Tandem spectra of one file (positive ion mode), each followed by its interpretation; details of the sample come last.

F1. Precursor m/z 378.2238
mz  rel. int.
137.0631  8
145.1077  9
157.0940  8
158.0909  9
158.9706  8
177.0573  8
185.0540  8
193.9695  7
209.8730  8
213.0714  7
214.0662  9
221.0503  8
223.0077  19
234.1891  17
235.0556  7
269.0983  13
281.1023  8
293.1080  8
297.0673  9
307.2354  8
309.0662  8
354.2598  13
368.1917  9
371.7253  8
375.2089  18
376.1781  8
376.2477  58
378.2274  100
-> Ion formula probably C19H33NNaO5+. Another ion of the same compound would help confirm this. Some main peaks are unassigned, so the spectrum may be mixed. Retention time: 210 s.

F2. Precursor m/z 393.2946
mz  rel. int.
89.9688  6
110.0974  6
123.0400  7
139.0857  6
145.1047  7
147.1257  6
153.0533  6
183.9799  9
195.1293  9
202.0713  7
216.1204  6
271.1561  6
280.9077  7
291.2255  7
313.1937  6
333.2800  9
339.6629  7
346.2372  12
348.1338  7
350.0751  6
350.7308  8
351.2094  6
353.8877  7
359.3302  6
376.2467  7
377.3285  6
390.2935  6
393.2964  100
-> Ion formula probably C22H42NaO4+. This scan alone may not settle the call. Retention time: 442 s.

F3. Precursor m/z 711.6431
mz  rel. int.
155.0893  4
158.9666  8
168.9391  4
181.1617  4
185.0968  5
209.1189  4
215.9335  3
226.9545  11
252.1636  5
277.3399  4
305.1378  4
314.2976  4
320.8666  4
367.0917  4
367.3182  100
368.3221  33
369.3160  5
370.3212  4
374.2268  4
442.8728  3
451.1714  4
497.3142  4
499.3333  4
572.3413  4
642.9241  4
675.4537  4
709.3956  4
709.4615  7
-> Ion formula probably C42H88NaO6+. This scan alone may not settle the call. Retention time: 591 s.

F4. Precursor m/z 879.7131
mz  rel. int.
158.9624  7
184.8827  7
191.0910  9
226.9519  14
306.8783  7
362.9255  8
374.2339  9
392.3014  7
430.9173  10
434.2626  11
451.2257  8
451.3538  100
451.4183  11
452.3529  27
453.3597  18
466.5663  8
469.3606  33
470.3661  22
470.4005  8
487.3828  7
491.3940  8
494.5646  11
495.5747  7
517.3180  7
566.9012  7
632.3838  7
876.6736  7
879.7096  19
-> Ion formula probably C58H96NaO4+. This scan alone may not settle the call. Retention time: 633 s.
Peak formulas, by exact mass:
451.4183 C29H55O3+
469.3606 C29H50NaO3+
487.3828 C31H51O4+
879.7096 C58H96NaO4+ (precursor)

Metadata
Organism: Cyanobacteria
Acquired on: maXis
Preparation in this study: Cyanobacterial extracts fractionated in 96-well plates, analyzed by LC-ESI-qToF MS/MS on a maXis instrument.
Method: LC-ESI-qToF MS/MS, maXis
Study: Cyanobacteria
